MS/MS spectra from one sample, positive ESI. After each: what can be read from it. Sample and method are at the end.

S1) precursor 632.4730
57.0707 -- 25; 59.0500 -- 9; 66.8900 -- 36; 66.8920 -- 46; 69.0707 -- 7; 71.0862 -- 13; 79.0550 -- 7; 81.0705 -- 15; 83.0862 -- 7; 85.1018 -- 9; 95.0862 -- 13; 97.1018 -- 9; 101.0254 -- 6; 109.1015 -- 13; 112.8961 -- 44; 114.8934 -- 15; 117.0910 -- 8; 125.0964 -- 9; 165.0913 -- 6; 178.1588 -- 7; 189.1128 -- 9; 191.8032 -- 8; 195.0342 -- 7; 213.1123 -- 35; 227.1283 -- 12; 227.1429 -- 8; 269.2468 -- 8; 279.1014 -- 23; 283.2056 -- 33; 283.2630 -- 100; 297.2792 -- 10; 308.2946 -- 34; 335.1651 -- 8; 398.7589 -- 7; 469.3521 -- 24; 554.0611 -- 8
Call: Ion formula probably C34H66NO9+. The call may need more than this one scan. Observed at 1488 s.

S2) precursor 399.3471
55.0551 -- 8 <C4H7+>; 57.0707 -- 34 <C4H9+>; 67.0550 -- 5 <C5H7+>; 71.0862 -- 75 <C5H11+>; 83.0497 -- 8 <C5H7O+>; 83.0861 -- 7 <C6H11+>; 85.1018 -- 43 <C6H13+>; 95.0860 -- 8 <C7H11+>; 97.1017 -- 8 <C7H13+>; 101.0602 -- 73 <C5H9O2+>; 109.1016 -- 13 <C8H13+>; 111.0444 -- 98 <C6H7O2+>; 115.0394 -- 4 <C5H7O3+>; 125.0963 -- 8 <C8H13O+>; 129.0548 -- 100 <C6H9O3+>; 147.0652 -- 35 <C6H11O4+>; 189.1123 -- 4 <C9H17O4+>; 213.0549 -- 4; 296.2946 -- 39; 353.3197 -- 5
Call: Ion C24H47O4+, likely [M+H]+ of C24H46O4; structure open. Likely class: Fatty Acyls. (p = 0.98). Observed at 1488 s.
Chance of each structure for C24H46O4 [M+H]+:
bis(7-methyloctyl) hexanedioate, CC(C)CCCCCCOC(=O)CCCCC(=O)OCCCCCCC(C)C, p=16%
dinonyl hexanedioate, CCCCCCCCCOC(=O)CCCCC(=O)OCCCCCCCCC, p=3%
none of these, p=81%

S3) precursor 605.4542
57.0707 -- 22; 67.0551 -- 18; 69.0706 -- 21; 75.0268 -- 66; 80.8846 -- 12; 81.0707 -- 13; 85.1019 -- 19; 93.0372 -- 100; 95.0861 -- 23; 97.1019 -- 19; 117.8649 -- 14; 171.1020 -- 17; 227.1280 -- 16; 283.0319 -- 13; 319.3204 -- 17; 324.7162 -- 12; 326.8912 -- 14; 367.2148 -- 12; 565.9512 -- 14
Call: Ion formula probably C35H66KO5+. Another ion of the same compound would help confirm this. Observed at 1482 s.

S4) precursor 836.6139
83.0862 -- 5 <C6H11+>; 86.0970 -- 47 <C5H12N+>; 95.0861 -- 5 <C7H11+>; 109.1017 -- 4 <C8H13+>; 146.9819 -- 95 <C2H5NaO4P+>; 162.9559 -- 16; 184.0735 -- 100; 631.5660 -- 20 <C39H76NaO4+>; 653.5477 -- 39
Call: Ion formula probably C46H88NNaO8P+. (p = 0.88). Observed at 1489 s.

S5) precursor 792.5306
81.0705 -- 7 <C6H9+>; 95.0861 -- 7 <C7H11+>; 130.1592 -- 8 <C8H20N+>; 136.9402 -- 17; 161.9719 -- 11 <C2H6KNO3P+>; 179.9824 -- 100 <C2H8KNO4P+>; 184.0736 -- 8
Call: Probably PE O-38:4, C43H80NO7P, as [M+K]+. Another ion of the same compound would help confirm this. (p = 0.73). Observed at 1492 s.

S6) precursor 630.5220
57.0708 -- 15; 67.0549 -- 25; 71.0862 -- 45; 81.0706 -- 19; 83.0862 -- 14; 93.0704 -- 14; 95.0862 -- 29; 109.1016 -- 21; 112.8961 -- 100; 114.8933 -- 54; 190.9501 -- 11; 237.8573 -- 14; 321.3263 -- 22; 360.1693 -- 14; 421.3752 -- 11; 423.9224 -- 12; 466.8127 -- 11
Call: Ion formula probably C38H73KNO3+. Another ion of the same compound would help confirm this. Observed at 1482 s.

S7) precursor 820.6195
57.0344 -- 12 <C3H5O+>; 57.0708 -- 25 <C4H9+>; 67.0551 -- 5 <C5H7+>; 69.0707 -- 33 <C5H9+>; 71.0737 -- 4; 71.0863 -- 21 <C5H11+>; 81.0705 -- 9 <C6H9+>; 83.0862 -- 39 <C6H11+>; 85.1018 -- 13 <C6H13+>; 86.0970 -- 63 <C5H12N+>; 95.0860 -- 10 <C7H11+>; 97.1017 -- 38 <C7H13+>; 109.1016 -- 7 <C8H13+>; 111.1172 -- 19 <C8H15+>; 123.1170 -- 4 <C9H15+>; 125.1330 -- 7 <C9H17+>; 146.9819 -- 100; 184.0735 -- 98 <C5H15NO4P+>; 615.5712 -- 21; 637.5530 -- 41; 761.5452 -- 23
Call: Ion formula probably C48H87NO7P+. This scan alone may not settle the call. (p = 0.65). Observed at 1485 s.

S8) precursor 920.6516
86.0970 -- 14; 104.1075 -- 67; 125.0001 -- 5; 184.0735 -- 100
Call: By mass alone: 104.1075 C5H14NO+, 86.0970 C5H12N+. No formula scored well. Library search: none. Observed at 1479 s.

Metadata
Study organism: Bathymodiolus antarcticus|1684310
Mass spectrometer: Q Exactive
Preparation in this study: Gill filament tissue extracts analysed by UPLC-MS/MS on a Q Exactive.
This injection: material: gill filament
Title: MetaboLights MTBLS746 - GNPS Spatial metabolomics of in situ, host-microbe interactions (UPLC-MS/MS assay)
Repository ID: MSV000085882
